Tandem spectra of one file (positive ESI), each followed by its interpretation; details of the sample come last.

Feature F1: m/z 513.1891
strong: 174.092 [C11H12NO+] / 175.095 / 188.108 [C12H14NO+] / 189.115 [C9H18ClN2+] / 206.066 / 269.115
weak: 160.043 / 173.083 [C8H14ClN2+] / 183.150 / 192.047 / 222.094 / 226.107 [C11H16NO4+] / 335.105 / 351.137 [C20H20ClN4+]
Assignment: Best ion formula, uncertain: C26H30ClN4O5+. Estimated probability 0.57. RT 117 s.

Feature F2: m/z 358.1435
strong: 104.053 [C4H10NS+] / 116.070 [C5H10NO2+] / 122.060 [C7H8NO+] / 167.082 [C8H11N2O2+] / 229.154 [C11H21N2O3+]
weak: 107.047 / 117.075 / 120.080 [C8H10N+] / 139.087 [C7H11N2O+] / 168.086 / 195.076 [C9H11N2O3+] / 213.125 / 217.132 / 263.140 [C14H19N2O3+ loss of CH5NO2S]
Assignment: C15H24N3O5S+; most likely C15H23N3O5S as [M+H]+. No structure assigned. Estimated probability 0.81. RT 113 s.
Chance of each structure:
CSCCC(NC(=O)C1CCC(=O)N1)C(=O)N1CCCC1C(=O)O as [M+H]+ (in silico): 0.20
Glu-Met-Pro, CSCCC(NC(=O)C(N)CCC(=O)O)C(=O)N1CCCC1C(=O)O as [M+H-H2O]+: 0.04
something else: 0.76

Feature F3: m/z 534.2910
strong: 116.070 [C5H10NO2+] / 181.097 [C9H13N2O2+] / 211.146 / 213.124 [C10H17N2O3+] / 214.126 / 317.226 / 335.237 / 460.249 / 478.256 [C24H36N3O7+ loss of C2H4N2]
weak: 114.037 / 126.023 / 208.067 / 209.089 / 227.145
Assignment: C26H40N5O7+; most likely C26H39N5O7 as [M+H]+. No structure assigned. Estimated probability 0.71. RT 122 s.
Chance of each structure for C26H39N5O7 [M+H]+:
CC(C)CC(NC(=O)C1CCCN1C(=O)C1CCC(=O)N1)C(=O)N1CCCC1C(=O)N1CCCC1C(=O)O (in silico): 0.07
CCC(C)C(NC(=O)C1CCCN1C(=O)C1CCC(=O)N1)C(=O)N1CCCC1C(=O)N1CCCC1C(=O)O (in silico): 0.05
something else: 0.88

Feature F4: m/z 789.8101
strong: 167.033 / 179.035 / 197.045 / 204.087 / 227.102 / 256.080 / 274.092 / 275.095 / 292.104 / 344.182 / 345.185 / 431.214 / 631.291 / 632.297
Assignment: Unassigned. RT 97 s.

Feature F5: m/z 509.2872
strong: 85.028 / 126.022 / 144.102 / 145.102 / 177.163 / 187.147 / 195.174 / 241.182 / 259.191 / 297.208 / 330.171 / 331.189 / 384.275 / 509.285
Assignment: Fragments with one fitting formula: 145.102 C11H13+, 85.028 C4H5O2+. RT 132 s.

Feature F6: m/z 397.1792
strong: 148.076 [C9H10NO+] / 176.107 [C11H14NO+] / 192.139 [C12H18NO+] / 216.139 [C14H18NO+] / 234.150 [C14H20NO2+] / 235.153
weak: 137.084 / 147.068 / 150.091 [C9H12NO+] / 163.100 / 188.107 [C12H14NO+] / 190.122 / 191.131 / 192.104
Assignment: Best ion formula, uncertain: C19H29N2O5S+. Estimated probability 0.56. RT 127 s.

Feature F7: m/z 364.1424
strong: 109.028 [C6H5O2+] / 132.012 [C4H6NO2S+] / 133.100 / 151.110 / 161.096 [C11H13O+] / 179.108 / 184.009 / 189.092 / 202.018 [C7H8NO4S+] / 207.101 [C12H15O3+] / 208.080 / 229.090 [C11H17O3S+] / 230.095 / 282.116 [C14H20NO3S+ loss of CH6O4]
Assignment: C15H26NO7S+; most likely C15H25NO7S as [M+H]+. No structure assigned. Estimated probability 0.88. RT 118 s.
Chance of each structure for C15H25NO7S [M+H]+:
NC(CSC(CC(=O)CCCCCCCC(=O)O)C(=O)O)C(=O)O (in silico): 0.12
NC(CSC(CC(=O)O)C(=O)CCCCCCCC(=O)O)C(=O)O (in silico): 0.03
something else: 0.85

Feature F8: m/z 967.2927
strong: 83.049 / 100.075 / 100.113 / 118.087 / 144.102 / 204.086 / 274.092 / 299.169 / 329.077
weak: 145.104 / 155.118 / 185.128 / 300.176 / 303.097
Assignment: Fragments with one fitting formula: 155.118 C8H15N2O+, 144.102 C7H14NO2+, 118.087 C5H12NO2+, 100.113 C6H14N+, 83.049 C5H7O+. RT 105 s.

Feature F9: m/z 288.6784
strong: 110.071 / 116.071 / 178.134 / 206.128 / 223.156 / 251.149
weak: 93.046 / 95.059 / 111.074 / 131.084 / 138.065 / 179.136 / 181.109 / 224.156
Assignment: No annotation. RT 122 s.

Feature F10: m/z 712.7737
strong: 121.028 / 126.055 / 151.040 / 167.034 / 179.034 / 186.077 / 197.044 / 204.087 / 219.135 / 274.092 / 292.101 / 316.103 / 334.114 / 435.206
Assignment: No confident match or formula. RT 97 s.

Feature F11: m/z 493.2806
strong: 120.080 [C8H10N+] / 136.074 [C6H8N4+•] / 155.118 [C8H15N2O+] / 199.108 [C9H15N2O3+] / 227.104 [C13H13N3O+•] / 229.121 [C13H15N3O+•] / 229.153 [C11H21N2O3+] / 229.201 [C11H25N4O+] / 251.071 [C16H11O3+] / 265.085 [C17H13O3+] / 266.093 [C15H12N3O2+] / 344.181 / 464.250 / 493.279 [C28H37N4O4+ precursor]
Assignment: Best ion formula, uncertain: C28H37N4O4+. Estimated probability 0.69. RT 118 s.
Chance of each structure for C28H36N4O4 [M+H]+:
O=C1C2c3cc(ccc3OC2c2ccc(O)cc2)C2CC(O)=NCCCN1CCCCNCCCN2: 0.15
O=C1CC2NCCCNCCCCN(CCCN1)C(=O)C1c3c(cccc32)OC1c1ccc(O)cc1: 0.04
O=C1CC2NCCCNCCCCN(CCCN1)C(=O)C=Cc1ccc(O)c(c1)Oc1ccc2cc1: 0.04
something else: 0.77

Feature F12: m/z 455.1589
strong: 106.065 [C7H8N+] / 114.038 [C5H8NS+] / 146.060 [C9H8NO+] / 160.043 [C6H10NO2S+] / 173.071 [C10H9N2O+] / 174.056 [C10H8NO2+] / 201.064 / 213.067 / 233.092 [C12H13N2O3+] / 241.063 [C10H13N2O3S+] / 251.101 [C12H15N2O4+] / 259.071 / 261.087 / 333.087 [C11H17N4O6S+]
Assignment: C19H27N4O7S+; most likely C19H26N4O7S as [M+H]+. No structure assigned. Estimated probability 0.80. RT 107 s.
Chance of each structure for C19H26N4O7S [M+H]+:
CC1(C)SC(C(NC(=O)C(N)c2ccccc2)C(=O)NC(CO)C(=O)O)NC1C(=O)O (in silico): 0.15
something else: 0.85

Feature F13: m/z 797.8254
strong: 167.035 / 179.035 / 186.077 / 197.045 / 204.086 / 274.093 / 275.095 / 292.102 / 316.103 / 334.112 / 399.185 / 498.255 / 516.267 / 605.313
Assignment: No confident match or formula. RT 97 s.

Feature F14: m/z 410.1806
strong: 116.069 / 173.086 / 180.101 [C10H14NO2+] / 188.107 [C12H14NO+] / 201.115 [C13H15NO+•] / 216.139 [C14H18NO+] / 217.142 / 218.119 / 220.133 [C13H18NO2+] / 229.155 / 234.116 / 234.150 [C14H20NO2+] / 235.158 [C14H21NO2+•] / 236.166 [C14H22NO2+]
Assignment: C20H28NO8+; most likely C20H27NO8 as [M+H]+. No structure assigned. Estimated probability 0.70. RT 121 s.
Chance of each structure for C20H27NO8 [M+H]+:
CC(C)CCC1=CC2C(=NC(CO)=C2OC(=O)C2OC(O)(CO)C(O)C2O)C=C1: 0.16
CC(C)CCc1ccc2[nH]c(CO)c(OC(=O)C3OC(O)(CO)C(O)C3O)c2c1: 0.13
something else: 0.71

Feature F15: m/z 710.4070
strong: 155.081 [C7H11N2O2+] / 160.043 / 169.135 / 197.128 [C10H17N2O2+] / 215.139 [C10H19N2O3+] / 227.103 / 272.160 / 280.166 [C14H22N3O3+] / 308.160 / 326.171 / 393.248 / 478.265 / 496.275 / 710.405 [C33H56N7O10+ precursor]
Assignment: [M+H]+ of C33H55N7O10; a weak lead is CC(C)CC(NC(=O)C(NC(=O)C1CCCN1C(=O)C(N)CCC(=O)O)C(C)C)C(=O)NCC(=O)N1CCCC1C(=O)NC(C(=O)O)C(C)C or something close to it. Estimated probability 0.65. RT 121 s.
Chance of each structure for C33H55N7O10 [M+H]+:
CC(C)CC(NC(=O)C(NC(=O)C1CCCN1C(=O)C(N)CCC(=O)O)C(C)C)C(=O)NCC(=O)N1CCCC1C(=O)NC(C(=O)O)C(C)C: 0.65
something else: 0.35

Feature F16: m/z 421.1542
strong: 106.065 [C7H8N+] / 160.043 [C6H10NO2S+] / 174.056 [C10H8NO2+] / 177.103 [C10H13N2O+] / 192.048 [C10H10NOS+]
weak: 107.068 / 114.001 [C4H4NOS+] / 114.036 / 164.053 [C9H10NS+] / 165.065 / 178.106 / 205.097 / 211.071 / 350.117 [C16H20N3O4S+ loss of C3H5NO]
Assignment: [M+H]+ of C19H24N4O5S; a weak lead is CC(N)C(=O)NC(C(=O)NC1C(=O)N2C1SC(C)(C)C2C(=O)O)c1ccccc1 or something close to it. Class: Peptidomimetics. Estimated probability 0.63. RT 118 s.
Chance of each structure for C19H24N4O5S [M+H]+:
CC(N)C(=O)NC(C(=O)NC1C(=O)N2C1SC(C)(C)C2C(=O)O)c1ccccc1: 0.63
something else: 0.37

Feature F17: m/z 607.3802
strong: 169.134 [C9H17N2O+] / 197.129 [C10H17N2O2+] / 198.130 / 213.123 [C10H17N2O3+] / 214.126 / 296.196 [C15H26N3O3+] / 297.200 / 395.265 [C20H35N4O4+]
weak: 116.070 [C5H10NO2+] / 120.085 / 171.149 [C9H19N2O+] / 215.137 / 294.177 [C10H24N5O5+] / 367.270
Assignment: [M+H]+ of C30H50N6O7; a weak lead is CC(C)C(NC(=O)C1CCCN1)C(=O)NC(C(=O)NC(C(=O)N1CCCC1C(=O)N1CCCC1C(=O)O)C(C)C)C(C)C or something close to it. Estimated probability 0.63. RT 115 s.
Chance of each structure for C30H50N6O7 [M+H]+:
CC(C)C(NC(=O)C1CCCN1)C(=O)NC(C(=O)NC(C(=O)N1CCCC1C(=O)N1CCCC1C(=O)O)C(C)C)C(C)C: 0.63
CC(C)C(N)C(=O)N1CCCC1C(=O)NC(C(=O)NC(C(=O)N1CCCC1C(=O)N1CCCC1C(=O)O)C(C)C)C(C)C (in silico): 0.04
something else: 0.33

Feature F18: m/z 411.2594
strong: 116.070 [C5H10NO2+] / 160.042 / 203.104 [C11H13N3O+•] / 213.123 [C10H17N2O3+] / 225.123 [C11H17N2O3+] / 231.098 [C9H15N2O5+]
weak: 110.060 [C6H8NO+] / 114.037 / 128.069 / 171.148 [C9H19N2O+] / 214.125 / 219.135 [C9H19N2O4+] / 229.158 [C16H21O+] / 255.134 [C12H19N2O4+]
Assignment: [M+H]+ of C20H34N4O5; a weak lead is CC(C)C(N)C(=O)NC(C(=O)N1CCCC1C(=O)N1CCCC1C(=O)O)C(C)C or something close to it. Class: Polypeptides. Estimated probability 0.69. RT 99 s.
Chance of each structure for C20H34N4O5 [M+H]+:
CC(C)C(N)C(=O)NC(C(=O)N1CCCC1C(=O)N1CCCC1C(=O)O)C(C)C: 0.69
something else: 0.31

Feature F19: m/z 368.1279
strong: 148.075 [C9H10NO+] / 190.123 [C12H16NO+] / 191.126
weak: 106.065 [C7H8N+] / 134.060 / 160.044 [C6H10NO2S+] / 160.075 [C10H10NO+] / 161.083 / 173.094 / 174.060 / 174.092 [C11H12NO+] / 175.094 / 189.070 / 206.117
Assignment: Best ion formula, uncertain: C16H22N3O5S+. Estimated probability 0.68. RT 102 s.
Chance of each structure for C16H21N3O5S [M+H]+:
CC1(C)SC(C(NC(=O)C(N)c2ccccc2)C(=O)O)NC1C(=O)O: 0.39
CC1(C)SC(C(NC(=O)C(N)c2ccccc2)C2OO2)NC1C(=O)O: 0.03
CC(C)(S)C(N=CC(NC(=O)C(N)c1ccccc1)C(=O)O)C(=O)O (in silico): 0.03
something else: 0.55

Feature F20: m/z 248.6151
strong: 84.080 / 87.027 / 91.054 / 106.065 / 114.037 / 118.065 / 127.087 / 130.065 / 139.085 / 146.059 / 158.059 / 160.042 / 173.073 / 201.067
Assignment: Unknown. RT 101 s.

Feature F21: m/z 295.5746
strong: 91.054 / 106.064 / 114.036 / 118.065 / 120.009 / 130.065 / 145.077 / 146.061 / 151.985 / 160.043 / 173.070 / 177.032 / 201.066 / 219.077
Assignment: Fragments with one fitting formula: 91.054 C7H7+. RT 103 s.

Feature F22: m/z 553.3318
strong: 116.071 [C5H10NO2+] / 126.054 [C6H8NO2+] / 155.117 [C8H15N2O+] / 160.045 / 175.076 [C11H11O2+] / 191.080 / 200.141 / 213.124 [C10H17N2O3+] / 228.137 / 229.155 [C11H21N2O3+] / 230.161 / 326.207 [C16H28N3O4+] / 327.208 / 480.258 [C23H36N4O7+•]
Assignment: C26H45N6O7+; most likely C26H44N6O7 as [M+H]+. No structure assigned. Class: Polypeptides. A better scan would help confirm this. Estimated probability 0.85. RT 123 s.
Chance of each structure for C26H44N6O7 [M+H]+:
CCC(C)C(NC(=O)C(N)CC(N)=O)C(=O)N1CCCC1C(=O)N1CCCC1C(=O)NC(CC(C)C)C(=O)O: 0.29
CCC(C)C(NC(=O)C1CCCN1C(=O)C1CCCN1C(=O)C(NC(=O)C(N)CC(N)=O)C(C)CC)C(=O)O (in silico): 0.06
something else: 0.65

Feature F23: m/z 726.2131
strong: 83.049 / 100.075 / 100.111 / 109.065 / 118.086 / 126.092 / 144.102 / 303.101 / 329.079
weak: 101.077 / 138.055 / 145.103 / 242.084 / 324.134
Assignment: Fragments with one fitting formula: 126.092 C7H12NO+, 118.086 C5H12NO2+, 109.065 C7H9O+, 100.111 C6H14N+. RT 98 s.

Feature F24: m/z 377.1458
strong: 172.087 [C10H10N3+] / 200.082 [C11H10N3O+] / 216.074 [C8H12N2O5+•] / 243.088 [C12H11N4O2+] / 244.091
weak: 137.060 [C8H9O2+] / 167.084 / 173.088 / 198.066 [C11H8N3O+] / 214.100 / 245.079 / 285.096 / 357.122 / 377.143 [C17H21N4O6+ precursor]
Assignment: Tentatively Riboflavin, Cc1cc2nc3c(=O)[nH]c(=O)nc-3n(CC(O)C(O)C(O)CO)c2cc1C (C17H20N4O6, [M+H]+). Estimated probability 0.58. RT 113 s.
Chance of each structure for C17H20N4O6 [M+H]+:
Riboflavin, Cc1cc2nc3c(=O)[nH]c(=O)nc-3n(CC(O)C(O)C(O)CO)c2cc1C: 0.58
Cc1ccc2c(nc3c(=O)[nH]c(=O)nc-3n2CC(O)C(O)C(O)CO)c1C: 0.09
something else: 0.33

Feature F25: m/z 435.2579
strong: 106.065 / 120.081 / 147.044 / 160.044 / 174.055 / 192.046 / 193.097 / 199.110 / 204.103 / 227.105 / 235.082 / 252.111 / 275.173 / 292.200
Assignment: Fragments with one fitting formula: 120.081 C8H10N+, 106.065 C7H8N+. RT 115 s.

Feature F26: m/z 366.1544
strong: 110.071 / 114.036 / 118.065 [C8H8N+] / 146.061 [C9H8NO+] / 148.076 [C9H10NO+] / 160.043 / 163.087 / 174.092 [C11H12NO+] / 178.135 [C12H18O+•] / 190.123 [C12H16NO+] / 191.126 / 213.067 / 223.157 [C13H21NO2+•] / 251.151 [C14H21NO3+•]
Assignment: Best ion formula, uncertain: C18H24NO7+. Estimated probability 0.71. RT 104 s.
Chance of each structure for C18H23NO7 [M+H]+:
CC(C)CC1=CC2C(OC(=O)C3OC(O)(CO)C(O)C3O)=CN=C2C=C1: 0.10
something else: 0.90

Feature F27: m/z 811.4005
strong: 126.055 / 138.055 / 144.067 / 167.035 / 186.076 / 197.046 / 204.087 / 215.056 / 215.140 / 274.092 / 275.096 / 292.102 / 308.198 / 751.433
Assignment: Fragments with one fitting formula: 126.055 C6H8NO2+. RT 113 s.

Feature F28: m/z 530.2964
strong: 114.036 / 116.069 / 120.080 [C8H10N+] / 126.022 / 160.043 / 169.097 [C8H13N2O2+] / 213.125 [C13H15N3+•] / 215.140 [C13H17N3+•] / 217.133 [C13H17N2O+] / 245.128 [C14H17N2O2+] / 263.140 [C14H19N2O3+] / 268.166 [C13H22N3O3+] / 316.162 [C12H22N5O5+] / 415.236
Assignment: [M+H]+ of C27H39N5O6; a weak lead is CC(NC(=O)C(N)C(C)C)C(=O)N1CCCC1C(=O)NC(Cc1ccccc1)C(=O)N1CCCC1C(=O)O or something close to it. Class: Polypeptides. Estimated probability 0.51. RT 122 s.
Chance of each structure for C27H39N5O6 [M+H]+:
CC(NC(=O)C(N)C(C)C)C(=O)N1CCCC1C(=O)NC(Cc1ccccc1)C(=O)N1CCCC1C(=O)O: 0.44
CC(NC(=O)C1CCCN1C(=O)C(N)Cc1ccccc1)C(=O)NC(C(=O)N1CCCC1C(=O)O)C(C)C (in silico): 0.04
something else: 0.52

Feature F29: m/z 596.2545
strong: 126.022 [C2H8NO3S+] / 208.064 [C7H14NO4S+] / 227.143 [C16H19O+] / 319.242 [C24H31+] / 337.253 [C24H33O+] / 338.256 / 462.267 [C22H40NO9+] / 463.269
weak: 199.149 [C15H19+] / 209.133 [C16H17+] / 213.165 [C16H21+] / 335.236 [C24H31O+] / 464.267 / 480.276
Assignment: [M+H]+ of C26H45NO10S2; a weak lead is 3-Sulfocholyltaurine, CC(CCC(=O)NCCS(=O)(=O)O)C1CCC2C3C(O)CC4CC(OS(=O)(=O)O)CCC4(C)C3CC(O)C12C or something close to it. Class: Steroids and steroid derivatives. Estimated probability 0.53. RT 124 s.
Chance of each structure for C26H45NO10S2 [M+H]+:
3-Sulfocholyltaurine, CC(CCC(=O)NCCS(=O)(=O)O)C1CCC2C3C(O)CC4CC(OS(=O)(=O)O)CCC4(C)C3CC(O)C12C: 0.40
CC(CCC(=O)NCCS(=O)(=O)O)C1CCC2C3C(OS(=O)(=O)O)CC4CC(O)CCC4(C)C3CC(O)C12C: 0.13
CC(CCC(=O)NCCS(=O)(=O)O)C1CCC2C3C(OS(=O)(=O)O)C(O)C4CC(O)CCC4(C)C3CCC12C: 0.06
something else: 0.41

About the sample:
Organism or sample type: Mus musculus
Instrument: impact
Study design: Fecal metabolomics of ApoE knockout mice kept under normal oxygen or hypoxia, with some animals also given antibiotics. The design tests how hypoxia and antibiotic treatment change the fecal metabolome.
Genotype: ApoE knockout
Material: feces
Dataset: ApoE-Knockout Mice Hypoxia Antibiotics
Repository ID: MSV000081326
